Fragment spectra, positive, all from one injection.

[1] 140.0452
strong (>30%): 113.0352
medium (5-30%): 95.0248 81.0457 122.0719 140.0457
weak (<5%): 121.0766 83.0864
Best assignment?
Fragments with one fitting formula: 113.0352 C4H5N2O2+, 95.0248 C4H3N2O+, 81.0457 C4H5N2+. No formula scored well. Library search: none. Observed at 199 s.

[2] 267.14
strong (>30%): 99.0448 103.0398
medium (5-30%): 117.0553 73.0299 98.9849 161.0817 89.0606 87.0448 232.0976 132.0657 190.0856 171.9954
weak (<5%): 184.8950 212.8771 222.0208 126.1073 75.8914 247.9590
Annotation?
Fragments with one fitting formula: 103.0398 C4H7O3+, 89.0606 C4H9O2+, 87.0448 C4H7O2+. No formula scored well. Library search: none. Observed at 199 s.

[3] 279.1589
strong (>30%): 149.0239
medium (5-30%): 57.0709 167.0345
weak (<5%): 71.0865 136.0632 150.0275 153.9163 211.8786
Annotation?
No formula scored well. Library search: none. Observed at 200 s.

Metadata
Sample origin: Geodermatophilaceae_bacterium
MS platform: Q Exactive
Preparation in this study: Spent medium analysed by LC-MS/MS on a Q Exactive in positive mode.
Sample: strain: URHA0031; method: Q Exactive, positive mode, LC-MS/MS; material: spent medium; treatment: bacterial isolate incubation in plant exudates
Data set: Avena isolates exudates uptake
